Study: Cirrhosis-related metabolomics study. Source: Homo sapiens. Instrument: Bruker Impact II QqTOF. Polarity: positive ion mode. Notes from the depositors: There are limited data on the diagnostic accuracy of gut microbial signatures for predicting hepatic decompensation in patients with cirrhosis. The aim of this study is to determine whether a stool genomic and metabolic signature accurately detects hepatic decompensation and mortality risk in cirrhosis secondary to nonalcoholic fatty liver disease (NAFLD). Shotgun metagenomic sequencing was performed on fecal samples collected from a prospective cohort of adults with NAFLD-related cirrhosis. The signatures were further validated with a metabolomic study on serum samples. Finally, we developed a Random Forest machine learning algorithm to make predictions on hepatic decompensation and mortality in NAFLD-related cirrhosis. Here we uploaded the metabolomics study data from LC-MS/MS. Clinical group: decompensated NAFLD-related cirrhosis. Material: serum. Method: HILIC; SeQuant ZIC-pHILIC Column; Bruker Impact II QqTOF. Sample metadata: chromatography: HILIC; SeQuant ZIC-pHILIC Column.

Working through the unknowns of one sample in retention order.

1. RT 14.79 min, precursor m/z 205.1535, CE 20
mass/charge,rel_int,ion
70.065,1.000,C4H8N+
71.060,0.479,C3H7N2+
83.049,0.283,C5H7O+
100.076,0.411,C5H10NO+
116.071,0.468,C5H10NO2+ (C4H11NO lost)
128.071,0.256,C6H10NO2+ (C3H11NO lost)
130.123,0.332,C7H16NO+ (C2H5NO2 lost)
146.082,0.280,C6H12NO3+ (C3H9N lost)
203.150,0.438,
205.154,0.382,
Tentative composition C9H21N2O3+. A better scan would help confirm this.

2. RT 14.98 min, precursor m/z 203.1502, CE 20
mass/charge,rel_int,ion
70.065,1.000,C4H8N+
71.060,0.644,C3H7N2+
84.081,0.672,C5H10N+
203.151,0.542,C8H19N4O2+ (precursor)
Likely formula C8H18N4O2 ([M+H]+, ion C8H19N4O2+).
Chance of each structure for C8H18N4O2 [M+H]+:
- N,N-dimethylarginine, [H]N=C(NCCCC(N)C(=O)O)N(C)C, p=0.32
- Symmetric dimethylarginine, CN=C(NC)NCCCC(N)C(=O)O, p=0.05
- none of these, p=0.63

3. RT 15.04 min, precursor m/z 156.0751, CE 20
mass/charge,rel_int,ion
82.053,0.127,
83.060,0.237,C4H7N2+ (C2H3NO2 lost)
93.046,0.116,C5H5N2+ (CH5NO2 lost)
98.975,0.217,
110.072,1.000,C5H8N3+ (CH2O2 lost)
[M+H]+ of C6H9N3O2; best candidate, uncertain: histidine, NC(Cc1c[nH]cn1)C(=O)O.
Chance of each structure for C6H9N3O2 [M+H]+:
- histidine, NC(Cc1c[nH]cn1)C(=O)O, p=0.69
- none of these, p=0.31

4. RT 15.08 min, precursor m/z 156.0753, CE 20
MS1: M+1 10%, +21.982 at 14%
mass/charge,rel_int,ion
83.060,0.309,C4H7N2+ (C2H3NO2 lost)
95.060,0.192,C5H7N2+ (CH3NO2 lost)
98.975,0.287,
110.072,1.000,C5H8N3+ (CH2O2 lost)
[M+H]+ of C6H9N3O2; best candidate, uncertain: histidine, NC(Cc1c[nH]cn1)C(=O)O. Likely class: Carboxylic acids and derivatives.
Chance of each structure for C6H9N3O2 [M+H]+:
- histidine, NC(Cc1c[nH]cn1)C(=O)O, p=0.69
- none of these, p=0.31

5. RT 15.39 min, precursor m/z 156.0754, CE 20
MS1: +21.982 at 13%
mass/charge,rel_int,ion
83.060,0.211,C4H7N2+ (C2H3NO2 lost)
93.045,0.201,C5H5N2+ (CH5NO2 lost)
98.975,0.282,
110.072,1.000,C5H8N3+ (CH2O2 lost)
[M+H]+ of C6H9N3O2; best candidate, uncertain: histidine, NC(Cc1c[nH]cn1)C(=O)O. Likely class: Carboxylic acids and derivatives.
Chance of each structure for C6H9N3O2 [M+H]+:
- histidine, NC(Cc1c[nH]cn1)C(=O)O, p=0.69
- none of these, p=0.31

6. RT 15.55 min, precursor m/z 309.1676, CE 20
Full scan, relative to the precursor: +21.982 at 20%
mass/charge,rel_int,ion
84.081,1.000,C5H10N+
128.071,0.527,C6H10NO2+
273.144,0.693,C12H21N2O5+ (2 H2O lost)
309.166,0.844,C12H25N2O7+ (precursor)
Ion formula C12H25N2O7+; adduct and structure open. A better scan would help confirm this.
Chance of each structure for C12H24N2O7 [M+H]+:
- fructosyl-lysine, NC(CCCCNCC(=O)C(O)C(O)C(O)CO)C(=O)O, p=0.27
- none of these, p=0.73

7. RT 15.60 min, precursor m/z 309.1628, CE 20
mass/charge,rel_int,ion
84.081,1.000,C5H10N+
128.071,0.400,C6H10NO2+
225.124,0.317,C11H17N2O3+ (CH8O4 lost)
273.143,0.521,C12H21N2O5+ (2 H2O lost)
291.153,0.470,C12H23N2O6+ (H2O lost)
309.165,0.978,C12H25N2O7+ (precursor)
Ion formula C12H25N2O7+; adduct and structure open. A better scan would help confirm this.
Chance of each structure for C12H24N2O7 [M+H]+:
- fructosyl-lysine, NC(CCCCNCC(=O)C(O)C(O)C(O)CO)C(=O)O, p=0.27
- none of these, p=0.73

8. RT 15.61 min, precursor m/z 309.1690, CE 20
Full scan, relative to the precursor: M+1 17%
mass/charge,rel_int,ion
84.081,0.759,C5H10N+
128.071,0.367,C6H10NO2+
130.087,0.283,C6H12NO2+
225.124,0.321,C11H17N2O3+ (CH8O4 lost)
273.145,0.250,C12H21N2O5+ (2 H2O lost)
291.153,0.392,C12H23N2O6+ (H2O lost)
309.166,1.000,C12H25N2O7+ (precursor)
[M+H]+ of C12H24N2O7; best candidate, uncertain: fructosyl-lysine, NC(CCCCNCC(=O)C(O)C(O)C(O)CO)C(=O)O.
Chance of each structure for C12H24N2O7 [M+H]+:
- fructosyl-lysine, NC(CCCCNCC(=O)C(O)C(O)C(O)CO)C(=O)O, p=0.56
- NC(CCCCNC(C=O)C(O)C(O)C(O)CO)C(=O)O, p=0.04
- none of these, p=0.40
